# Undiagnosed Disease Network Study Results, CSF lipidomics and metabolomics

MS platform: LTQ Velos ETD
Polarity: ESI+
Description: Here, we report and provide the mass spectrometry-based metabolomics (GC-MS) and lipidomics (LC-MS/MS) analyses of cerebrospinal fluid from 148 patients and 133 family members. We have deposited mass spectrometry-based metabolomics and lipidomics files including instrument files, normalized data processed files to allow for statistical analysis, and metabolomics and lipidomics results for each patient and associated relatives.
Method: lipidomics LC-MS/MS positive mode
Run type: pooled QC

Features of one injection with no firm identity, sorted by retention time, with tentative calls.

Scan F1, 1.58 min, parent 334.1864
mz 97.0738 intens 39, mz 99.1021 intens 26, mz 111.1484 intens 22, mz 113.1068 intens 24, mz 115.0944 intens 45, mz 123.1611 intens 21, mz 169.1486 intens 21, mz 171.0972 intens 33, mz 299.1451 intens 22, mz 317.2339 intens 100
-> Tentative composition C15H28NO7+. A better scan would help confirm this. Much of the strong signal is not assigned to this ion.

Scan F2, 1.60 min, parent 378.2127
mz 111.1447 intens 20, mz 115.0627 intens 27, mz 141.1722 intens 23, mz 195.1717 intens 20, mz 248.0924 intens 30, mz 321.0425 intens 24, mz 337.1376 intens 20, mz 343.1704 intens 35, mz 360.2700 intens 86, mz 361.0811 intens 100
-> Tentative composition C17H32NO8+. A better scan would help confirm this. Much of the strong signal is not assigned to this ion.

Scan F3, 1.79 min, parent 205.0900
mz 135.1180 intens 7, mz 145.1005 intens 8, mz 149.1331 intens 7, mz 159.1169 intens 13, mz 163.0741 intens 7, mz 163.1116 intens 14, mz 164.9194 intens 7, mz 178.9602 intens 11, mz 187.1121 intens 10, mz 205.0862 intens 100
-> Unknown.

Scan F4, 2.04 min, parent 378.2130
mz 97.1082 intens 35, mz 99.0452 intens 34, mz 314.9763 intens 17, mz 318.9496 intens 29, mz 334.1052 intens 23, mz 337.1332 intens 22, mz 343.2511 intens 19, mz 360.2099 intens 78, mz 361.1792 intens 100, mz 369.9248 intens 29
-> Tentative composition C17H32NO8+. A better scan would help confirm this. Much of the strong signal is not assigned to this ion.

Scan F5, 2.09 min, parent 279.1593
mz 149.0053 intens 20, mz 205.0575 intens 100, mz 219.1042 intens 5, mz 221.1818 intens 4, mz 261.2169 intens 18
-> The ion is C16H23O4+. A better scan would help confirm this. Much of the strong signal is not assigned to this ion.

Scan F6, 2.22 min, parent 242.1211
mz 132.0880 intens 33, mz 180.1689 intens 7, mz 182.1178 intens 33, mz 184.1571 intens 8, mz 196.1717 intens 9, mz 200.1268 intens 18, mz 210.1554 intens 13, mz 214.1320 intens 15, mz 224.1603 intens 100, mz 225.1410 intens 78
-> Tentative composition C12H20NO2S+. A better scan would help confirm this. Much of the strong signal is not assigned to this ion.

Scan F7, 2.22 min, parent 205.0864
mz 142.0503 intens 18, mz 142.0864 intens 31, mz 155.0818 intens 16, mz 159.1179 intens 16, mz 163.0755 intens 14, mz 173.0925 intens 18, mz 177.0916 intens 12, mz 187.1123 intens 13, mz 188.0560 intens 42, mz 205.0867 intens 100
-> Tentative composition C12H13O3+. A better scan would help confirm this.

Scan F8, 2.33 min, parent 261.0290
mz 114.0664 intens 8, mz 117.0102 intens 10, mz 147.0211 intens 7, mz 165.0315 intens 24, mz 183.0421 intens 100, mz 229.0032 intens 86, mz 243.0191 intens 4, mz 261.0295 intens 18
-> Likely metal adduct ion. Confidence 0.72.

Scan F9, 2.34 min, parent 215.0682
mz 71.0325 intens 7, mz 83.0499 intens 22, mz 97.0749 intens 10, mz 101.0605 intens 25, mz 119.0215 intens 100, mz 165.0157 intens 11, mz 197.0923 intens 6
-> Tentative formulas, best first: C5H15N2O5S+, score 0.10. Low-mass fragments fit 101.0605 C5H9O2+, 83.0499 C5H7O+.

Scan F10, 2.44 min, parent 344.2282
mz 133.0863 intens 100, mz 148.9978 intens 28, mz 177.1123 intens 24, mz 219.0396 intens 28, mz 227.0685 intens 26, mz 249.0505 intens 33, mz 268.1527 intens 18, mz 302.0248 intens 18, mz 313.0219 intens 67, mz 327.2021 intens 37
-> Tentative composition C14H34NO8+. A better scan would help confirm this.

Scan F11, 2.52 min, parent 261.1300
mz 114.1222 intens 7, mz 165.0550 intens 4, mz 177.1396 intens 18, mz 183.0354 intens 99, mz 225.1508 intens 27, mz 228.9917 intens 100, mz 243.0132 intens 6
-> Tentative composition C10H22NaO6+. Another ion of the same compound would help confirm this. Much of the strong signal is not assigned to this ion.

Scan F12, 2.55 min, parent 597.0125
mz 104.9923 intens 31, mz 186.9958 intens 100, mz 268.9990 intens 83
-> Reads as salt cluster ion (C14H21O14Na8+). Confidence 0.94.

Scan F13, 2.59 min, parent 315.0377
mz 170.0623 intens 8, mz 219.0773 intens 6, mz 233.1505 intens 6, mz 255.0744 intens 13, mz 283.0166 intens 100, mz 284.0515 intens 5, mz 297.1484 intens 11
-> Tentative composition C7H18NaO8P2+. A better scan would help confirm this. Much of the strong signal is not assigned to this ion.

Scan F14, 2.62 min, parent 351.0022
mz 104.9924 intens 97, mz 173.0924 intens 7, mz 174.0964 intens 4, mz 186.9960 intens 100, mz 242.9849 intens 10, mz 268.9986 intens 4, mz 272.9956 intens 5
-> Reads as salt cluster ion (C8H12O8Na5+). Confidence 0.97.

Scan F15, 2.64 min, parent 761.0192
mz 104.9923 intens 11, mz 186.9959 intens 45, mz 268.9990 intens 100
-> Reads as salt cluster ion (C18H27O18Na10+). Confidence 0.85.

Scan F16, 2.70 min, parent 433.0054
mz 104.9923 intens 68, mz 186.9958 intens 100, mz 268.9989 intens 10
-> Reads as salt cluster ion (C10H15O10Na6+). Confidence 0.87.

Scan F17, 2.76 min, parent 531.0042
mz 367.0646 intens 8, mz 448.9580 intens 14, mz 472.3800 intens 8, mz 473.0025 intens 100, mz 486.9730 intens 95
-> Likely inorganic or metal-containing ion. A better scan would help confirm this. Confidence 0.73.

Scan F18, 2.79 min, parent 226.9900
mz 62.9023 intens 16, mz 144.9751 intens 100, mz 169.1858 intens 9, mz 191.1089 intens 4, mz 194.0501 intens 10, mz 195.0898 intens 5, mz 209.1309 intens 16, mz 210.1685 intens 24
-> Reads as salt cluster ion (C4H7O5Na4+). A better scan would help confirm this. Confidence 0.88.

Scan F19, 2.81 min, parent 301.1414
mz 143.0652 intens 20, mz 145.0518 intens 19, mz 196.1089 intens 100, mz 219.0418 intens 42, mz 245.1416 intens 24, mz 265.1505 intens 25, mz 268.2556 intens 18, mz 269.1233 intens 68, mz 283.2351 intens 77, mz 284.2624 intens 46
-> Tentative composition C16H22NaO4+. A better scan would help confirm this.

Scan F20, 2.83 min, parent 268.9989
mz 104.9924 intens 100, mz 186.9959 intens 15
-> Reads as salt cluster ion (C6H9O6Na4+). Confidence 0.97.

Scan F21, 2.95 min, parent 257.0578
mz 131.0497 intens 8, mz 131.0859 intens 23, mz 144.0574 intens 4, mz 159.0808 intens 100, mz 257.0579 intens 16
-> Tentative formulas, best first: C11H14O5P+, score 0.61; C13H14KO3+, score 0.11. Top candidate: [M+H]+ of C11H13O5P. If C11H14O5P+: fragment formulas: 159.0808 C11H11O+, 131.0859 C10H11+, 131.0497 C9H7O+. Mass differences fit H3PO4 to 159.0808.

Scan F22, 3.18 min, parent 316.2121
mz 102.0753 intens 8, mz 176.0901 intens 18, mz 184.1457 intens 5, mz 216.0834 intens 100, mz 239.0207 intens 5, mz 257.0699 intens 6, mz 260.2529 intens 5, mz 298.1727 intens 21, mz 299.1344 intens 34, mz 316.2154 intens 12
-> The ion is C16H30NO5+. A better scan would help confirm this. Much of the strong signal is not assigned to this ion.

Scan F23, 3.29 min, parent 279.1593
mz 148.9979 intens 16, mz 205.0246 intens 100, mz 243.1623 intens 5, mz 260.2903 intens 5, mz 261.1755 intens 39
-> The ion is C16H23O4+. A better scan would help confirm this. Much of the strong signal is not assigned to this ion.

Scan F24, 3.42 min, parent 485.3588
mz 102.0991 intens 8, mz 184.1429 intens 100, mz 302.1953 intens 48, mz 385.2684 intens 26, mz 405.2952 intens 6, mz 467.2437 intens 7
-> Tentative composition C26H49N2O6+. A better scan would help confirm this. Much of the strong signal is not assigned to this ion.

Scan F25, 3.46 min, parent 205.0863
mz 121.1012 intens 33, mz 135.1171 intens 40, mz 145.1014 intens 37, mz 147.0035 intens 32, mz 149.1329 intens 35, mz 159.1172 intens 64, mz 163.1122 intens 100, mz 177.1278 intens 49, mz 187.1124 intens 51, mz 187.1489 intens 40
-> Tentative composition C12H13O3+. A better scan would help confirm this.

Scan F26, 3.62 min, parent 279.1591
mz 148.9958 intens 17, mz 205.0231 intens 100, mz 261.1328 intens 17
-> The ion is C16H23O4+. A better scan would help confirm this. Much of the strong signal is not assigned to this ion.

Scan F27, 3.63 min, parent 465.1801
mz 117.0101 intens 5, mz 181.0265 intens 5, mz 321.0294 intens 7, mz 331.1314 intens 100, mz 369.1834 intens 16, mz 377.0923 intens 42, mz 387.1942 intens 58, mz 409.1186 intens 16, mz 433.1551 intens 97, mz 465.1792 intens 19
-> Mass differences fit CH4O to 433.1551, C4H8 to 409.1186.

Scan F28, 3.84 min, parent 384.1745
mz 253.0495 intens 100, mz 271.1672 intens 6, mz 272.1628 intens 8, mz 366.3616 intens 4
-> The ion is C21H26N3O2S+. A better scan would help confirm this. Much of the strong signal is not assigned to this ion.

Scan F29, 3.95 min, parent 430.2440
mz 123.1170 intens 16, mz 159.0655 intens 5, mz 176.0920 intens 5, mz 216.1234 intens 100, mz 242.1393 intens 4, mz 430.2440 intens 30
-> Likely COC(=O)CCC(=O)OCCN1C(C)(C)CC(OC(=O)CCC(=O)OC)CC1(C)C (C21H35NO8, [M+H]+). Class: Carboxylic acids and derivatives. Confidence 0.76.
Annotated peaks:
123.1170: C9H15+
159.0655: C7H11O4+ (*CCOC(=O)CCC(=O)OC)
176.0920: C7H14NO4+
216.1234: C10H18NO4+
242.1393: C12H20NO4+ (loss of C9H16O4)
430.2440: C21H36NO8+ (precursor)
Chance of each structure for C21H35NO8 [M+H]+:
COC(=O)CCC(=O)OCCN1C(C)(C)CC(OC(=O)CCC(=O)OC)CC1(C)C (0.76)
not listed (0.24)

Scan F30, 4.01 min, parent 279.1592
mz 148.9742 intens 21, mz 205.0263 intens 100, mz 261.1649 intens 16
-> The ion is C16H23O4+. A better scan would help confirm this. Much of the strong signal is not assigned to this ion.
